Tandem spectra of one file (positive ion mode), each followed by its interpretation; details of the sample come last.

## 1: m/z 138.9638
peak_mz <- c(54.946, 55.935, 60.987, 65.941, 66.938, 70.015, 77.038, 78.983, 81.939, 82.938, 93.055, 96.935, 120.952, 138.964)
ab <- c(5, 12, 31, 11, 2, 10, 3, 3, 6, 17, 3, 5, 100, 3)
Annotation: Reads as inorganic or metal-containing ion.

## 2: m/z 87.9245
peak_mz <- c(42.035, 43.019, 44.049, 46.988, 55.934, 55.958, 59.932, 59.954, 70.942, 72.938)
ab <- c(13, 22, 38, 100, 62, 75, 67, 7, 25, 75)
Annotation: Reads as inorganic or metal-containing ion.

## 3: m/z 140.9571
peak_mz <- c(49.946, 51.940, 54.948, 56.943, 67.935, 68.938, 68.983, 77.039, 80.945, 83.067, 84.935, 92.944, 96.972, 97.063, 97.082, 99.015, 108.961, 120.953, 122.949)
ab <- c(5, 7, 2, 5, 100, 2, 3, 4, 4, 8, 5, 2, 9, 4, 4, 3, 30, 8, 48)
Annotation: Reads as inorganic or metal-containing ion.

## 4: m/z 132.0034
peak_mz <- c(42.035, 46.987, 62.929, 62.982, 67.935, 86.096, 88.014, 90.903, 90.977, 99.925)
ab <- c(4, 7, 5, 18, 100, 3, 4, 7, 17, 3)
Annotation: Reads as inorganic or metal-containing ion.

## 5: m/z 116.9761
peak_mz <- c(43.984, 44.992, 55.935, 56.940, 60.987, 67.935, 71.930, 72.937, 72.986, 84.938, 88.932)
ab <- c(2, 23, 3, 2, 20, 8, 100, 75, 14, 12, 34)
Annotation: Reads as inorganic or metal-containing ion.

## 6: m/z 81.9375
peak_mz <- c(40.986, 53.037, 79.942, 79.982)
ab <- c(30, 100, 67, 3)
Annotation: Reads as inorganic or metal-containing ion.

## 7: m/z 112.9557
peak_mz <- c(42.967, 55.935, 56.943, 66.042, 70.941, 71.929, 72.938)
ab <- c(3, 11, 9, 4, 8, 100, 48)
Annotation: Reads as inorganic or metal-containing ion.

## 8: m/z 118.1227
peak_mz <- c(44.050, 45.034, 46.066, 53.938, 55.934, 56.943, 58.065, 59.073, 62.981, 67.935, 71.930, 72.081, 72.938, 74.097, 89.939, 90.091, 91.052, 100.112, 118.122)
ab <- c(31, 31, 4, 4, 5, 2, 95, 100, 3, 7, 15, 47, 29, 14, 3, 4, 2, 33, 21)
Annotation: Precursor loses H2O to 100.112, C2H6O to 72.081. [M+H]+ of C6H15NO, probably N,N-Diethylethanolamine, CCN(CC)CCO.
Ranked candidates for C6H15NO [M+H]+: N,N-Diethylethanolamine, CCN(CC)CCO, p=0.79; other, p=0.21

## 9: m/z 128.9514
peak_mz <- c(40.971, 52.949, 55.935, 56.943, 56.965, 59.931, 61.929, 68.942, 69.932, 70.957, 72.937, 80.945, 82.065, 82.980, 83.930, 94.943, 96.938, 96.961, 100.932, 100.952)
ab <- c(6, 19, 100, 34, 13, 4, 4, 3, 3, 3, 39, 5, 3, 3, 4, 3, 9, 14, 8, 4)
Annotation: Reads as inorganic or metal-containing ion.

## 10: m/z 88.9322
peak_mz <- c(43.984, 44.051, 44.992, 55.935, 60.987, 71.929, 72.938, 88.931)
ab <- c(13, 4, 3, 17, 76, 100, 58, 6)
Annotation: Reads as inorganic or metal-containing ion.

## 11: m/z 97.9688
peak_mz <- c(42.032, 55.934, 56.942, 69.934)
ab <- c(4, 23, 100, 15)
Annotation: Reads as inorganic or metal-containing ion.

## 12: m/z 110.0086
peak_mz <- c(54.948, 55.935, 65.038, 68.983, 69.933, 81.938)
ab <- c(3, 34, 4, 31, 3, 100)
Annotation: Reads as inorganic or metal-containing ion.

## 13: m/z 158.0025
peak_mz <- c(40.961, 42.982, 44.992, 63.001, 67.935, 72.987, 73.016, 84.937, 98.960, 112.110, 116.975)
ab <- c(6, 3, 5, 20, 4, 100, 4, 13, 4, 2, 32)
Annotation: Reads as inorganic or metal-containing ion.

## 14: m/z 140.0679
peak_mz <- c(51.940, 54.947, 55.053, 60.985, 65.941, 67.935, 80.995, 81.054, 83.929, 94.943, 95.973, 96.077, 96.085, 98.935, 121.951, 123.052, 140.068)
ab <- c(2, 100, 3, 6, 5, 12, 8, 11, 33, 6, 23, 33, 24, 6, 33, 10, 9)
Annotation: Precursor loses CO2 to 96.077. Tentative composition C5H11NNaO2+. This spectrum alone may not be enough to confirm it. Much of the strong signal is not assigned to this ion.

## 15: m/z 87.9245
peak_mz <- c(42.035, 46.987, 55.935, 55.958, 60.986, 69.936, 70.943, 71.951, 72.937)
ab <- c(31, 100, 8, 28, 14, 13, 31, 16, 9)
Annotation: Reads as inorganic or metal-containing ion.

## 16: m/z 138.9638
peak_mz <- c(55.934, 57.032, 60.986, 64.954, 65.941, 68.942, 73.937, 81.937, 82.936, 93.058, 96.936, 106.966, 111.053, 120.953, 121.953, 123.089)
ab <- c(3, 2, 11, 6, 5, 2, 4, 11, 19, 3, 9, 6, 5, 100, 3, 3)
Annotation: Reads as inorganic or metal-containing ion.

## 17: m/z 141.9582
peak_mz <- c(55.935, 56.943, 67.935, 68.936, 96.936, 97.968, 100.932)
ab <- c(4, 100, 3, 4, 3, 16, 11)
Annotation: Reads as inorganic or metal-containing ion.

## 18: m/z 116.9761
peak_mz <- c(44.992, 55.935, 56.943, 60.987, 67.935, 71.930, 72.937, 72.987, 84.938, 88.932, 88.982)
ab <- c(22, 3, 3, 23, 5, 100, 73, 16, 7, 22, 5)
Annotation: Reads as inorganic or metal-containing ion.

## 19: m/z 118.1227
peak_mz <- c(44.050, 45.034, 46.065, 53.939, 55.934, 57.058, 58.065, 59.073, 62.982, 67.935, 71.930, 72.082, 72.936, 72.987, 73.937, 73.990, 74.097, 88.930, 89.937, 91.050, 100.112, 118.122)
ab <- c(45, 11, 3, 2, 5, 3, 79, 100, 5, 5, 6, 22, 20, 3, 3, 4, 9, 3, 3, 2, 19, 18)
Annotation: Precursor loses H2O to 100.112, C2H6O to 72.082. [M+H]+ of C6H15NO, probably N,N-Diethylethanolamine, CCN(CC)CCO. Likely class: Organonitrogen compounds.
Ranked candidates for C6H15NO [M+H]+: N,N-Diethylethanolamine, CCN(CC)CCO, p=0.79; other, p=0.21

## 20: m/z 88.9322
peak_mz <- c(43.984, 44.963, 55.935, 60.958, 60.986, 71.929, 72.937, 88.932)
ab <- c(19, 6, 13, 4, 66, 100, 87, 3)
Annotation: Reads as inorganic or metal-containing ion.

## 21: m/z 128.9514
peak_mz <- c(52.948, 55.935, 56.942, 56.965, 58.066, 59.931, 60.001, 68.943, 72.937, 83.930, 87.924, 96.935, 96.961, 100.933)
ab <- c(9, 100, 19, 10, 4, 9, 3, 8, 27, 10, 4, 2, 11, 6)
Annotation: Reads as inorganic or metal-containing ion.

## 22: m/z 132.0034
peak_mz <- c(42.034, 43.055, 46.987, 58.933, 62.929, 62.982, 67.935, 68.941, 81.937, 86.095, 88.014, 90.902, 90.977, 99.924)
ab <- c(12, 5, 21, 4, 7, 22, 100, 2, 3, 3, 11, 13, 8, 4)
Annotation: Reads as inorganic or metal-containing ion.

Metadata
Sample origin: Homo sapiens
Acquired on: 6545 Q-TOF LC/MS
Study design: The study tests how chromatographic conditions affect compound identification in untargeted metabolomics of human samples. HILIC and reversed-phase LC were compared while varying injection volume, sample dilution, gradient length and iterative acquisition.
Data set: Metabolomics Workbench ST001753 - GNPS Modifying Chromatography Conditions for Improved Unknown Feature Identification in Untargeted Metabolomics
